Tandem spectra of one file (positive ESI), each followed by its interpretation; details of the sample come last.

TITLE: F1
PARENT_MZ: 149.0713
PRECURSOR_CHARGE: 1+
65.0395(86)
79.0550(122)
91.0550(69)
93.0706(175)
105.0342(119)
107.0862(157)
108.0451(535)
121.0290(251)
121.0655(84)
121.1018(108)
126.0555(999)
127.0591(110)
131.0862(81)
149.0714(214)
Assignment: Tentative composition C8H9N2O+. Elutes at 365 s.

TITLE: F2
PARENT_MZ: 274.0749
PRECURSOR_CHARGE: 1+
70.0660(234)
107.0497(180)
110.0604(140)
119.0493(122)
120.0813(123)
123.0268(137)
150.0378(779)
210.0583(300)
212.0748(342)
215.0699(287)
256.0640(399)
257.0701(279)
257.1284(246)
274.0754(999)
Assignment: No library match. Formula: undetermined. Mass differences fit H2O to 256.0640, CH2O2 + H2O to 210.0583. Fragments with one fitting formula: 120.0813 C8H10N+, 119.0493 C8H7O+, 110.0604 C6H8NO+, 107.0497 C7H7O+. Commonly read as 120.0813 (phenylalanine immonium), though other structures fit. Elutes at 372 s.

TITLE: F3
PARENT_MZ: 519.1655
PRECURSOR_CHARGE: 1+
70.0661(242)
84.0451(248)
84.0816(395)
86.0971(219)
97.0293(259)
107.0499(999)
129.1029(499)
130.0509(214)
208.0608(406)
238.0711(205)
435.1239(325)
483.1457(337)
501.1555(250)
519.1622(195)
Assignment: Tentative composition C21H31N2O11S+. Elutes at 366 s.
Assigned peaks: m/z 70.0661 C4H8N+; m/z 84.0451 C4H6NO+; m/z 84.0816 C5H10N+; m/z 86.0971 C5H12N+; m/z 97.0293 C5H5O2+; m/z 107.0499 C7H7O+; m/z 129.1029 C6H13N2O+; m/z 130.0509 C5H8NO3+; m/z 208.0608 C10H10NO4+; m/z 435.1239 C20H23N2O7S+; m/z 483.1457 C21H27N2O9S+; m/z 501.1555 C21H29N2O10S+; m/z 519.1622 C21H31N2O11S+ precursor

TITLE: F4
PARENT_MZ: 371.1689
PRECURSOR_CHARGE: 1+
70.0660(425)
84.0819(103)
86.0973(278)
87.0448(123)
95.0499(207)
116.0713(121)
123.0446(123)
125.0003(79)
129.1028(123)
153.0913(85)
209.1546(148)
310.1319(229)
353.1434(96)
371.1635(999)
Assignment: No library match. Formula: undetermined. Fragments with one fitting formula: 129.1028 C6H13N2O+, 123.0446 C7H7O2+, 116.0713 C5H10NO2+, 95.0499 C6H7O+, 87.0448 C4H7O2+, 86.0973 C5H12N+. Elutes at 370 s.

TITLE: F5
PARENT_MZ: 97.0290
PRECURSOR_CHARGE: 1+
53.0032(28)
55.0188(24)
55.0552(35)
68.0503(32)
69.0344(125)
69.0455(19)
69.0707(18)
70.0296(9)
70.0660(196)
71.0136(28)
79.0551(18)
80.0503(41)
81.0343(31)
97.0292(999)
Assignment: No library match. Formula: undetermined. Mass differences fit CO to 69.0344, C2H2O to 55.0188. Fragments with one fitting formula: 81.0343 C5H5O+, 71.0136 C3H3O2+. Elutes at 367 s.

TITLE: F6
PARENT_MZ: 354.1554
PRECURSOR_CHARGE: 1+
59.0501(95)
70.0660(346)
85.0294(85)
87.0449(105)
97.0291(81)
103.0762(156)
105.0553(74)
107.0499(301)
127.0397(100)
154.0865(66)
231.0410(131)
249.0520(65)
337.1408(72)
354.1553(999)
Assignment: Tentative composition C17H24NO7+. Elutes at 367 s.
Assigned peaks: m/z 59.0501 C3H7O+; m/z 70.0660 C4H8N+; m/z 85.0294 C4H5O2+; m/z 87.0449 C4H7O2+; m/z 97.0291 C5H5O2+; m/z 103.0762 C5H11O2+; m/z 105.0553 C4H9O3+; m/z 107.0499 C7H7O+; m/z 127.0397 C6H7O3+; m/z 154.0865 C8H12NO2+; m/z 354.1553 C17H24NO7+ precursor

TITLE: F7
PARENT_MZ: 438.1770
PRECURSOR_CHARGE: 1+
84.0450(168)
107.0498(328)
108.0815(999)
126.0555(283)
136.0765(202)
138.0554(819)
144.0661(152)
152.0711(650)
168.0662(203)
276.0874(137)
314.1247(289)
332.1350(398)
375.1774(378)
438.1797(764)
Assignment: Tentative composition C21H28NO9+. This scan alone may not settle the call. Elutes at 370 s.
Assigned peaks: m/z 84.0450 C4H6NO+; m/z 107.0498 C7H7O+; m/z 108.0815 C7H10N+; m/z 126.0555 C6H8NO2+; m/z 136.0765 C8H10NO+; m/z 138.0554 C7H8NO2+; m/z 144.0661 C6H10NO3+; m/z 152.0711 C8H10NO2+; m/z 168.0662 C8H10NO3+; m/z 276.0874 C14H14NO5+; m/z 314.1247 C14H20NO7+; m/z 332.1350 C14H22NO8+; m/z 438.1797 C21H28NO9+ precursor

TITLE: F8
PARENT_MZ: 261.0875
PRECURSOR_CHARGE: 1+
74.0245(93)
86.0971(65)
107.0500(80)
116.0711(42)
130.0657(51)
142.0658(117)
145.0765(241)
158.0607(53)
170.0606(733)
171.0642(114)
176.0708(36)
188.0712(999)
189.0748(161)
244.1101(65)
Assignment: [M+H]+ of C13H12N2O4; best candidate, uncertain: O=C(O)C1Cc2c([nH]c3ccccc23)C(C(=O)O)N1. Elutes at 366 s.
Assigned peaks: m/z 74.0245 C2H4NO2+; m/z 107.0500 C7H7O+; m/z 130.0657 C9H8N+; m/z 142.0658 C10H8N+; m/z 145.0765 C9H9N2+; m/z 158.0607 C10H8NO+; m/z 170.0606 C11H8NO+; m/z 188.0712 C11H10NO2+
Ranked candidates for C13H12N2O4 [M+H]+: O=C(O)C1Cc2c([nH]c3ccccc23)C(C(=O)O)N1, p=0.51; not listed, p=0.49

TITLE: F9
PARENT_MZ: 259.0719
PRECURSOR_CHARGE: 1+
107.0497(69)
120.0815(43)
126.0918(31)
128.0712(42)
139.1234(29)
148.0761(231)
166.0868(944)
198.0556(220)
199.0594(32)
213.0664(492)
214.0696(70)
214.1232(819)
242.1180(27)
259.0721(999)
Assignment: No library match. Formula: undetermined. Mass differences fit CH2O2 to 213.0664. Fragments with one fitting formula: 148.0761 C9H10NO+, 107.0497 C7H7O+. Elutes at 372 s.

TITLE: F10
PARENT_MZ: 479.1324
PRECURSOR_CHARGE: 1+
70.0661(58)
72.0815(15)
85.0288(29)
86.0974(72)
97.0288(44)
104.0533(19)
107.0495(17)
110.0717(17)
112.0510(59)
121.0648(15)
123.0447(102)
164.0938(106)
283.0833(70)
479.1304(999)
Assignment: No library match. Formula: undetermined. Fragments with one fitting formula: 164.0938 C7H10N5+, 123.0447 C7H7O2+, 112.0510 C4H6N3O+, 110.0717 C5H8N3+, 107.0495 C7H7O+, 97.0288 C5H5O2+, 85.0288 C4H5O2+, 72.0815 C4H10N+. Commonly read as 110.0717 (histidine immonium), though other structures fit. Elutes at 372 s.

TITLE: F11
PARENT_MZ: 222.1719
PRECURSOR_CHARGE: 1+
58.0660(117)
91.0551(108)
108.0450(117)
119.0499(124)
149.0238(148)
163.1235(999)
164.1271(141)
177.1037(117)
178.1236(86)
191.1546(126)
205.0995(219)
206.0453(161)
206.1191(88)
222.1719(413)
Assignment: Tentative composition C11H20N5+. This spectrum alone may not be enough to confirm it. Elutes at 369 s.
Assigned peaks: m/z 58.0660 C3H8N+; m/z 91.0551 C7H7+; m/z 163.1235 C10H15N2+; m/z 222.1719 C11H20N5+ precursor

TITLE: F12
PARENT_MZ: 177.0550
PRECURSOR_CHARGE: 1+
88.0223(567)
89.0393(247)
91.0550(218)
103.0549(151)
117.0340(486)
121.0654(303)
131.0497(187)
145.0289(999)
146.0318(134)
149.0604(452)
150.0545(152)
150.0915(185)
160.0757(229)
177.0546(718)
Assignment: C10H9O3+; most likely C10H8O3 as [M+H]+. No structure assigned. Elutes at 372 s.
Assigned peaks: m/z 89.0393 C7H5+; m/z 91.0550 C7H7+; m/z 103.0549 C8H7+; m/z 117.0340 C8H5O+; m/z 121.0654 C8H9O+; m/z 131.0497 C9H7O+; m/z 145.0289 C9H5O2+; m/z 149.0604 C9H9O2+; m/z 177.0546 C10H9O3+ precursor

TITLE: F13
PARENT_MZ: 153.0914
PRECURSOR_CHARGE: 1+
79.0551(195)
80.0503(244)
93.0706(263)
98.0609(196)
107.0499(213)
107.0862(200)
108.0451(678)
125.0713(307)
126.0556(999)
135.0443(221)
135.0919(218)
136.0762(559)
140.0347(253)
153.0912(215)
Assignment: C9H13O2+; most likely C9H12O2 as [M+H]+. No structure assigned. Some main peaks are unassigned, so the spectrum may be mixed. Elutes at 366 s.

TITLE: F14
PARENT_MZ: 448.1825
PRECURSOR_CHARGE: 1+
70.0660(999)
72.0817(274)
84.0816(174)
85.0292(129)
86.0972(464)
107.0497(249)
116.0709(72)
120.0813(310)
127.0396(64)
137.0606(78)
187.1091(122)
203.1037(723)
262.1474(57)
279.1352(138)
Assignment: Tentative composition C19H30NO11+. Another ion of the same compound would help confirm this. Elutes at 371 s.
Assigned peaks: m/z 70.0660 C4H8N+; m/z 72.0817 C4H10N+; m/z 84.0816 C5H10N+; m/z 85.0292 C4H5O2+; m/z 86.0972 C5H12N+; m/z 107.0497 C7H7O+; m/z 116.0709 C5H10NO2+; m/z 120.0813 C8H10N+; m/z 127.0396 C6H7O3+; m/z 137.0606 C8H9O2+

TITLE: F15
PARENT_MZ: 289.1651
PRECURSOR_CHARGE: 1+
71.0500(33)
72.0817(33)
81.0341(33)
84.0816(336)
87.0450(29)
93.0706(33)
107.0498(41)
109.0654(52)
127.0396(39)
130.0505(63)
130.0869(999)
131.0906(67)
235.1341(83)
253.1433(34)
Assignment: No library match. Formula: undetermined. Fragments with one fitting formula: 130.0869 C6H12NO2+, 109.0654 C7H9O+, 84.0816 C5H10N+. Commonly read as 84.0816 (lysine or pipecolate immonium), though other structures fit. Elutes at 367 s.

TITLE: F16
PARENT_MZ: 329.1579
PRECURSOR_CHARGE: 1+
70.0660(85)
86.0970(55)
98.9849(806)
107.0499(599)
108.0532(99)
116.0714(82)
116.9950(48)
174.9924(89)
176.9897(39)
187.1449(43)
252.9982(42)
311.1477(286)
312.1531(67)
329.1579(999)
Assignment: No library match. Formula: undetermined. Mass differences fit H2O to 311.1477. Fragments with one fitting formula: 116.0714 C5H10NO2+, 107.0499 C7H7O+, 86.0970 C5H12N+, 70.0660 C4H8N+. Elutes at 369 s.

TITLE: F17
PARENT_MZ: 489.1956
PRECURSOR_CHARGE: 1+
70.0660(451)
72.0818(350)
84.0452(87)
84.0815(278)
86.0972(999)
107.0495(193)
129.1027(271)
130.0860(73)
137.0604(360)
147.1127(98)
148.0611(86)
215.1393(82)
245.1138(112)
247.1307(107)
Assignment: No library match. Formula: undetermined. Fragments with one fitting formula: 148.0611 C5H10NO4+, 137.0604 C8H9O2+, 129.1027 C6H13N2O+, 107.0495 C7H7O+, 86.0972 C5H12N+, 84.0815 C5H10N+, 84.0452 C4H6NO+. Commonly read as 86.0972 (leucine or isoleucine immonium), 84.0815 (lysine or pipecolate immonium), though other structures fit. Elutes at 371 s.

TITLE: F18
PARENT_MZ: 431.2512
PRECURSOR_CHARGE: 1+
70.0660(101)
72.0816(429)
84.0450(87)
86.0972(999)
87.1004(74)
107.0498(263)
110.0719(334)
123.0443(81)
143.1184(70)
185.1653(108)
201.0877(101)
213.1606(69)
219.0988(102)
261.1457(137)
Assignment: [M+H]+ of C19H34N4O7; a weak lead is CCC(C)C(N)C(=O)NC(C)C(=O)NC(C(=O)NC(CCC(=O)O)C(=O)O)C(C)C or something close to it. Elutes at 364 s.
Assigned peaks: m/z 70.0660 C4H8N+; m/z 72.0816 C4H10N+; m/z 84.0450 C4H6NO+; m/z 86.0972 C5H12N+; m/z 107.0498 C7H7O+; m/z 110.0719 C5H8N3+; m/z 123.0443 C7H7O2+; m/z 143.1184 C7H15N2O+; m/z 185.1653 C10H21N2O+; m/z 201.0877 C8H13N2O4+; m/z 213.1606 C11H21N2O2+; m/z 219.0988 C8H15N2O5+; m/z 261.1457 C11H21N2O5+

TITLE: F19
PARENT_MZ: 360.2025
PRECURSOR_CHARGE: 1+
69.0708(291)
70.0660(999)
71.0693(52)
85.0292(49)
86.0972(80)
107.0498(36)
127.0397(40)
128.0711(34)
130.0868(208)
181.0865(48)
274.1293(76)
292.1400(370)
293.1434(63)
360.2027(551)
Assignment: C17H30NO7+; most likely C17H29NO7 as [M+H]+. No structure assigned. Elutes at 371 s.
Assigned peaks: m/z 69.0708 C5H9+; m/z 70.0660 C4H8N+; m/z 85.0292 C4H5O2+; m/z 86.0972 C5H12N+; m/z 130.0868 C6H12NO2+; m/z 181.0865 C10H13O3+; m/z 274.1293 C12H20NO6+; m/z 292.1400 C12H22NO7+; m/z 360.2027 C17H30NO7+ precursor

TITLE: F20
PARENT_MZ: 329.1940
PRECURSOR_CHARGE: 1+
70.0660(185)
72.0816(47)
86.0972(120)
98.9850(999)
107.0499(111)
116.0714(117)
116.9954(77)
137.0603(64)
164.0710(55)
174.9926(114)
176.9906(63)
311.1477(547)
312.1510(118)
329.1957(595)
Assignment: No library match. Formula: undetermined. Fragments with one fitting formula: 116.0714 C5H10NO2+, 107.0499 C7H7O+, 86.0972 C5H12N+. Elutes at 366 s.

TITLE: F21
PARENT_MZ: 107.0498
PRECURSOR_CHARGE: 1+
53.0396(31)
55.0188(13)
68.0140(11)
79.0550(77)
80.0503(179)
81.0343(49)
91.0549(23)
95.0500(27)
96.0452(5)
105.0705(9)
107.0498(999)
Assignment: Composition C7H7O+; not identified further. Elutes at 368 s.

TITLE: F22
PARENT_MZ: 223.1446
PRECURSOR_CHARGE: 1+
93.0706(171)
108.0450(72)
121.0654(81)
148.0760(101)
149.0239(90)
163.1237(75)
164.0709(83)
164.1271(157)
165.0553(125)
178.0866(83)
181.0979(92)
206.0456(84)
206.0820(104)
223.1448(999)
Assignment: Tentative composition C12H19N2O2+. Elutes at 366 s.
Assigned peaks: m/z 93.0706 C7H9+; m/z 108.0450 C6H6NO+; m/z 121.0654 C8H9O+; m/z 148.0760 C9H10NO+; m/z 163.1237 C10H15N2+; m/z 164.0709 C9H10NO2+; m/z 178.0866 C10H12NO2+; m/z 181.0979 C9H13N2O2+; m/z 223.1448 C12H19N2O2+ precursor

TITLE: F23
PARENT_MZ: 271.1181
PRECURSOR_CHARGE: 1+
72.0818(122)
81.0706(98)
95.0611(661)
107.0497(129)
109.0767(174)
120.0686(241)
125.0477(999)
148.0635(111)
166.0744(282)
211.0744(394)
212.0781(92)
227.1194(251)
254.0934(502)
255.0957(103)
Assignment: Tentative composition C13H19O6+. This spectrum alone may not be enough to confirm it. Some main peaks are unassigned, so the spectrum may be mixed. Elutes at 365 s.

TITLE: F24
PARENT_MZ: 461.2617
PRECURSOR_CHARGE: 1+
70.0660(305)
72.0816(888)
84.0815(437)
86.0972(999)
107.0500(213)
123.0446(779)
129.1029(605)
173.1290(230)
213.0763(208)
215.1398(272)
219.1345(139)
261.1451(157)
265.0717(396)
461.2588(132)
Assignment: Tentative composition C20H37N4O8+. Elutes at 370 s.
Assigned peaks: m/z 70.0660 C4H8N+; m/z 72.0816 C4H10N+; m/z 84.0815 C5H10N+; m/z 86.0972 C5H12N+; m/z 107.0500 C7H7O+; m/z 123.0446 C7H7O2+; m/z 129.1029 C6H13N2O+; m/z 173.1290 C8H17N2O2+; m/z 213.0763 C10H13O5+; m/z 215.1398 C10H19N2O3+; m/z 219.1345 C9H19N2O4+; m/z 261.1451 C11H21N2O5+; m/z 461.2588 C20H37N4O8+ precursor

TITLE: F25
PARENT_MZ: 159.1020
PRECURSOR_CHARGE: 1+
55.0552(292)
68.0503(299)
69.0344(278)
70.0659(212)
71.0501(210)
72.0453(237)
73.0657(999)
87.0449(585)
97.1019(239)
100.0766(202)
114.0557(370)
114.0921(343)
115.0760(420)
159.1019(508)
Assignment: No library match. Formula: undetermined. Fragments with one fitting formula: 115.0760 C6H11O2+, 114.0921 C6H12NO+, 114.0557 C5H8NO2+, 100.0766 C5H10NO+, 97.1019 C7H13+, 87.0449 C4H7O2+, 73.0657 C4H9O+. Elutes at 369 s.

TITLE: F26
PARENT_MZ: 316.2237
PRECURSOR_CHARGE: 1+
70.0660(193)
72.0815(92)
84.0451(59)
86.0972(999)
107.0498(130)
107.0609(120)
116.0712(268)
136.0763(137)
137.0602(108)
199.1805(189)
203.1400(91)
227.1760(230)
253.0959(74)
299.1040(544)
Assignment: C15H30N3O4+; most likely C15H29N3O4 as [M+H]+. No structure assigned. This scan alone may not settle the call. Elutes at 372 s.
Assigned peaks: m/z 70.0660 C4H8N+; m/z 72.0815 C4H10N+; m/z 84.0451 C4H6NO+; m/z 86.0972 C5H12N+; m/z 107.0498 C7H7O+; m/z 107.0609 C6H7N2+; m/z 116.0712 C5H10NO2+; m/z 136.0763 C8H10NO+; m/z 137.0602 C8H9O2+; m/z 203.1400 C9H19N2O3+; m/z 227.1760 C12H23N2O2+
Ranked candidates for C15H29N3O4 [M+H]+: Leu-Ala-Leu, CC(C)CC(N)C(=O)NC(C)C(=O)NC(CC(C)C)C(=O)O, p=0.12; Leu-Leu-Ala, CC(C)CC(N)C(=O)NC(CC(C)C)C(=O)NC(C)C(=O)O, p=0.11; Ile-Ile-Ala, CCC(C)C(N)C(=O)NC(C(=O)NC(C)C(=O)O)C(C)CC, p=0.06; Leu-Ile-Ala, CCC(C)C(NC(=O)C(N)CC(C)C)C(=O)NC(C)C(=O)O, p=0.05; Ile-Leu-Ala, CCC(C)C(N)C(=O)NC(CC(C)C)C(=O)NC(C)C(=O)O, p=0.05; not listed, p=0.61

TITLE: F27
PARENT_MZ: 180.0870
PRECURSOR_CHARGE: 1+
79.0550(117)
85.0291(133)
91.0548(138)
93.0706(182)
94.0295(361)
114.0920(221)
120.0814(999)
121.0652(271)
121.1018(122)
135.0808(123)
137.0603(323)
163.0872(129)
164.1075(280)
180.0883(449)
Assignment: Tentative composition C6H14NO5+. Another ion of the same compound would help confirm this. Some main peaks are unassigned, so the spectrum may be mixed. Elutes at 368 s.

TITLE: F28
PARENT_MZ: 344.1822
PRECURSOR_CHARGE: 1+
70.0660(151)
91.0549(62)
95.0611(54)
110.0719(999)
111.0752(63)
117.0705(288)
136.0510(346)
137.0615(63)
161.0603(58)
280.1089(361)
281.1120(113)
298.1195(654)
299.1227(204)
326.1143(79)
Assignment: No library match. Formula: undetermined. Fragments with one fitting formula: 136.0510 C6H6N3O+, 117.0705 C9H9+, 110.0719 C5H8N3+, 95.0611 C5H7N2+, 91.0549 C7H7+. Commonly read as 110.0719 (histidine immonium), though other structures fit. Elutes at 367 s.

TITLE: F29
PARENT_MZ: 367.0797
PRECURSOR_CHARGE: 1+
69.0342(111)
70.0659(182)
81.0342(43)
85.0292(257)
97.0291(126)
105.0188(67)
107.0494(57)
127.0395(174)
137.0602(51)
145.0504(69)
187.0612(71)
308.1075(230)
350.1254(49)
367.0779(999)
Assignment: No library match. Formula: undetermined. Fragments with one fitting formula: 145.0504 C6H9O4+, 127.0395 C6H7O3+, 107.0494 C7H7O+, 105.0188 C3H5O4+, 97.0291 C5H5O2+, 85.0292 C4H5O2+, 81.0342 C5H5O+, 70.0659 C4H8N+, 69.0342 C4H5O+. Commonly read as 70.0659 (proline immonium), though other structures fit. Elutes at 371 s.

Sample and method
Species: Cyrtopodium glutiniferum
MS platform: Q Exactive Plus
Preparation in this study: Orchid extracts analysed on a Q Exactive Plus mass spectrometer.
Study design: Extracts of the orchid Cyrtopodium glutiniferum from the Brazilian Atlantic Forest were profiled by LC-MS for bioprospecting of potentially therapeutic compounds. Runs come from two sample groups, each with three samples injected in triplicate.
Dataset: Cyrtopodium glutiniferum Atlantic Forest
